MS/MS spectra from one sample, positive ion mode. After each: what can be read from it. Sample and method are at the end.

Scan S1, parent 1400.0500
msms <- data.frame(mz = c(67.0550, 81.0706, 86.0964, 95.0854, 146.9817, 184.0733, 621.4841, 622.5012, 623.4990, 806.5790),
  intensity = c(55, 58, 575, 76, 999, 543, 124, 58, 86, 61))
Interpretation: Fragments with one fitting formula: 95.0854 C7H11+, 86.0964 C5H12N+, 81.0706 C6H9+, 67.0550 C5H7+. No formula scored well. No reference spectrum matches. RT 348 s.

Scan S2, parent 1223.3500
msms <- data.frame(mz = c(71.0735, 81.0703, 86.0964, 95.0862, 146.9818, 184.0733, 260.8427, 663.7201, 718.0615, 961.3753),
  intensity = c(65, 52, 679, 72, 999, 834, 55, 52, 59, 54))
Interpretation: Fragments with one fitting formula: 95.0862 C7H11+, 86.0964 C5H12N+, 81.0703 C6H9+. No formula scored well. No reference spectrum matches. RT 354 s.

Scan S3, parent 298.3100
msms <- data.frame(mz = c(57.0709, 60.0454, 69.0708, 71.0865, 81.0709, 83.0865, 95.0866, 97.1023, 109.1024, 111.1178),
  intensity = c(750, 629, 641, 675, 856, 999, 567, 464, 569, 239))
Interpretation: Tentative formulas, best first: C19H40NO+ 0.81. Top candidate: [M+H]+ of C19H39NO. Under C19H40NO+: fragment formulas: 111.1178 C8H15+, 95.0866 C7H11+, 83.0865 C6H11+, 81.0709 C6H9+, 71.0865 C5H11+, 69.0708 C5H9+, 60.0454 C2H6NO+, 57.0709 C4H9+. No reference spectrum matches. RT 361 s.

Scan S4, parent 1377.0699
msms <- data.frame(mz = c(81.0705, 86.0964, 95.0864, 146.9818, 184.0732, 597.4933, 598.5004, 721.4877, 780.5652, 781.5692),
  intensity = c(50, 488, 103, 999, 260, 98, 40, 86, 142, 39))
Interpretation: Fragments with one fitting formula: 95.0864 C7H11+, 86.0964 C5H12N+. No formula scored well. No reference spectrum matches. RT 362 s.

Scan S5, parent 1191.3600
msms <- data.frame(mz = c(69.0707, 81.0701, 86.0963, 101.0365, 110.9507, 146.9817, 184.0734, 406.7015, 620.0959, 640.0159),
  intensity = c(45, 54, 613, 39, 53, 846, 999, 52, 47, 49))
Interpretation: Fragments with one fitting formula: 86.0963 C5H12N+, 81.0701 C6H9+. No formula scored well. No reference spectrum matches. RT 391 s.

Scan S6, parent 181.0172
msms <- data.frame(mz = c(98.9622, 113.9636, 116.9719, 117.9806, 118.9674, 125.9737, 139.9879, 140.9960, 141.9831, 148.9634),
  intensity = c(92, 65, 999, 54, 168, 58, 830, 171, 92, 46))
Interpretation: Likely inorganic or metal-containing ion. (p = 0.80). RT 394 s.

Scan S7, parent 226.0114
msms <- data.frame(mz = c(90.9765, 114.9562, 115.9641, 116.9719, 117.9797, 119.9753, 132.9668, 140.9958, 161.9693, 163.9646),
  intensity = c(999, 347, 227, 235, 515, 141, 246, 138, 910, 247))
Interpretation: Likely inorganic or metal-containing ion. (p = 0.80). RT 405 s.

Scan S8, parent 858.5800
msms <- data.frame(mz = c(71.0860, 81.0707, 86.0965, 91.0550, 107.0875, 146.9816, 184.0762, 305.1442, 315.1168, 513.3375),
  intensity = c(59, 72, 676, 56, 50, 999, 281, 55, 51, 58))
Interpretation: Fragments with one fitting formula: 91.0550 C7H7+, 86.0965 C5H12N+, 81.0707 C6H9+, 71.0860 C5H11+. No formula scored well. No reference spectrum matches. RT 418 s.

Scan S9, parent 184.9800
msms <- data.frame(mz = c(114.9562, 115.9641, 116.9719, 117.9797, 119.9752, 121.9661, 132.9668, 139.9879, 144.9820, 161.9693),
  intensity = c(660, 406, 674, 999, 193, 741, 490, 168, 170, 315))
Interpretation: Likely inorganic or metal-containing ion. (p = 0.80). RT 422 s.

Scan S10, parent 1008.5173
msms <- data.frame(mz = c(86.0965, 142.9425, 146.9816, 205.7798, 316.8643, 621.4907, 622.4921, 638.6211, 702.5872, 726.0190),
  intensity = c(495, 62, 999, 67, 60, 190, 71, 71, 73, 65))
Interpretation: Fragments with one fitting formula: 86.0965 C5H12N+. No formula scored well. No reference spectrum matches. RT 425 s.

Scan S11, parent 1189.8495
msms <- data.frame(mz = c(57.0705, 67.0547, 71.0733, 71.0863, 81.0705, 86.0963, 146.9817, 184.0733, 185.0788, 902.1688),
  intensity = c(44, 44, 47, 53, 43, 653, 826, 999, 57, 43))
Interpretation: Fragments with one fitting formula: 86.0963 C5H12N+, 71.0863 C5H11+. No formula scored well. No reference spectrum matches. RT 456 s.

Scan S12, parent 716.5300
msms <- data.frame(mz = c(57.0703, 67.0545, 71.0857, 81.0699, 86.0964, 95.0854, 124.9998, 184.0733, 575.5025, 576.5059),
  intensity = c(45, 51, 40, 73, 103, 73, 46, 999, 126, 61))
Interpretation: Fragments with one fitting formula: 95.0854 C7H11+, 86.0964 C5H12N+, 81.0699 C6H9+, 67.0545 C5H7+. No formula scored well. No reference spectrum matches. RT 463 s.

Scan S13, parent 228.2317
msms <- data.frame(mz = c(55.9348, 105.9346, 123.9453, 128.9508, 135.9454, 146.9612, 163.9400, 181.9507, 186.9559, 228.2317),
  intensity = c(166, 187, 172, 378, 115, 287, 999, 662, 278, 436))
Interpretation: Likely inorganic or metal-containing ion. (p = 0.80). RT 492 s.

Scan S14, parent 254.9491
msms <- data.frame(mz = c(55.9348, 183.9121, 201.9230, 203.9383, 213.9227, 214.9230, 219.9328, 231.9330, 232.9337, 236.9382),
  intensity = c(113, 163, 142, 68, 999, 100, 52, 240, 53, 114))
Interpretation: Likely inorganic or metal-containing ion. (p = 0.80). RT 540 s.

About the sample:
Source: Homo sapiens
Acquired on: Q Exactive
Preparation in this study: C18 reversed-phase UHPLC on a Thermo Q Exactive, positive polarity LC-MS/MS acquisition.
Material: blood plasma
Method: C18 RP-UHPLC, positive mode, Q Exactive
Title: ONR HumanStudy
